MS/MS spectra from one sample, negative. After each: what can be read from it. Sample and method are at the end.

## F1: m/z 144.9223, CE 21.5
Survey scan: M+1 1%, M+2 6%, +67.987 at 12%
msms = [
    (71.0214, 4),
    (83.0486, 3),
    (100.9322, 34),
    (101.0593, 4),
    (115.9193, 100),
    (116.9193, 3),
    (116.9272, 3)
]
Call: Reads as inorganic or metal-containing ion. It comes off at 873 s.

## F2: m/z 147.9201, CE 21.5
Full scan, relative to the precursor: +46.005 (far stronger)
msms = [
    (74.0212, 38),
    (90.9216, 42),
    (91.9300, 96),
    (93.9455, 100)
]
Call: Reads as inorganic or metal-containing ion. It comes off at 874 s.

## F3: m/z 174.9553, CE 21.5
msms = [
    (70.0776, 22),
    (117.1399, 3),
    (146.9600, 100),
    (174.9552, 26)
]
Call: Reads as inorganic or metal-containing ion. A better scan would help confirm this. It comes off at 874 s.

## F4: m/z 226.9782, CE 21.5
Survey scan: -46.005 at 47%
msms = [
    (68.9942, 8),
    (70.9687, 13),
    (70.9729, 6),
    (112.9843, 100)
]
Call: Reads as inorganic or metal-containing ion. A better scan would help confirm this. It comes off at 874 s.

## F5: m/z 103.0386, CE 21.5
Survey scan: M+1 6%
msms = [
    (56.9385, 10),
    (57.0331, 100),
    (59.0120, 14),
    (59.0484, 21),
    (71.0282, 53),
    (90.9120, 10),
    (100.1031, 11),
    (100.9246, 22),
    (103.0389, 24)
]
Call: Precursor loses CO2 to 59.0484, CH2O2 to 57.0331. It comes off at 875 s.

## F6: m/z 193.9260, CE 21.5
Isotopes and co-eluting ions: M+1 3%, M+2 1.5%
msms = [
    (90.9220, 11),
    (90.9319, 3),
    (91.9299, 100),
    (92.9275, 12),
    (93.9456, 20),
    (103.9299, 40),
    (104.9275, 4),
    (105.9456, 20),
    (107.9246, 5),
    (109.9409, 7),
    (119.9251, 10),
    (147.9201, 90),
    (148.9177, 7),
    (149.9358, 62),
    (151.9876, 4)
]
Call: Reads as inorganic or metal-containing ion. It comes off at 875 s.

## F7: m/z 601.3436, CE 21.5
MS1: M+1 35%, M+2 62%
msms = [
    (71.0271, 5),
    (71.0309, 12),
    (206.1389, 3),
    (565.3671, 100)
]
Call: Precursor loses HCl to 565.3671. Ranked ion formulas (unconfirmed): C33H55Cl2O5- 0.13. It comes off at 875 s.

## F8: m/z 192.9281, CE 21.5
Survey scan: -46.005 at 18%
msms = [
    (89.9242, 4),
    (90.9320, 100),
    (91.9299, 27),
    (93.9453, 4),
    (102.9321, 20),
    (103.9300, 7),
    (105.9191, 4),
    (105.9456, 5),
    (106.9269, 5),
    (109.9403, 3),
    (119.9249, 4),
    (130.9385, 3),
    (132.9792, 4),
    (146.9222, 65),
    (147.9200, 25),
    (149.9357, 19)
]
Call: Reads as inorganic or metal-containing ion. It comes off at 876 s.

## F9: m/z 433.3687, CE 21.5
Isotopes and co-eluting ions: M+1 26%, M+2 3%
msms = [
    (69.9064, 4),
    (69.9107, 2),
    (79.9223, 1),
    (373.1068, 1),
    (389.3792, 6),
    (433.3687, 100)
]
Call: Likely formula C28H50O3 ([M-H]-, ion C28H49O3-). It comes off at 876 s.

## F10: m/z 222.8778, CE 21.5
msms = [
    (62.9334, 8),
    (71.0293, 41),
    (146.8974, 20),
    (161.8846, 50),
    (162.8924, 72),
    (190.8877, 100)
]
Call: Reads as inorganic or metal-containing ion. It comes off at 876 s.

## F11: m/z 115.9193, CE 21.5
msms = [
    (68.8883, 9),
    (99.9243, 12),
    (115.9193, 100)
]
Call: Reads as inorganic or metal-containing ion. A better scan would help confirm this. It comes off at 877 s.

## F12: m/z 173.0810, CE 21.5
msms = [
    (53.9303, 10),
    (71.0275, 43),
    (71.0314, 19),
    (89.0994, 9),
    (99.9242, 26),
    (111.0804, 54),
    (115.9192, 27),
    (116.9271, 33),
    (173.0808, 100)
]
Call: Reads as inorganic or metal-containing ion. A better scan would help confirm this. It comes off at 877 s.

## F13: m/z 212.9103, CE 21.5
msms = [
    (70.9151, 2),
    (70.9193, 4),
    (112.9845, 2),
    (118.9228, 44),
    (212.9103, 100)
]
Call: Reads as inorganic or metal-containing ion. It comes off at 879 s.

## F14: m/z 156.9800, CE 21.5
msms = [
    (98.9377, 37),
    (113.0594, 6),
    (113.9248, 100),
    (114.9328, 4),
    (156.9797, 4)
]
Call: Reads as inorganic or metal-containing ion. It comes off at 879 s.

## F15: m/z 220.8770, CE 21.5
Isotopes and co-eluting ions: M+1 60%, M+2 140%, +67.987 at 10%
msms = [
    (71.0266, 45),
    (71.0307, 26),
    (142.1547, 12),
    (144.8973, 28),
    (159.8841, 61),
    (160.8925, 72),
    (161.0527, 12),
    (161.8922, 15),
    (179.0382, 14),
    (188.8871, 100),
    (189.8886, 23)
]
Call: Reads as inorganic or metal-containing ion. It comes off at 880 s.

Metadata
Organism: Solanum lycopersicum
Acquired on: Thermo Q Exactive Plus Orbitrap
Method: C30 reversed phase, negative mode
Extract: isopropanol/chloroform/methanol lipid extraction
Strain: Moneymaker
Material: roots
Treatment: control (no waterlogging)
Project: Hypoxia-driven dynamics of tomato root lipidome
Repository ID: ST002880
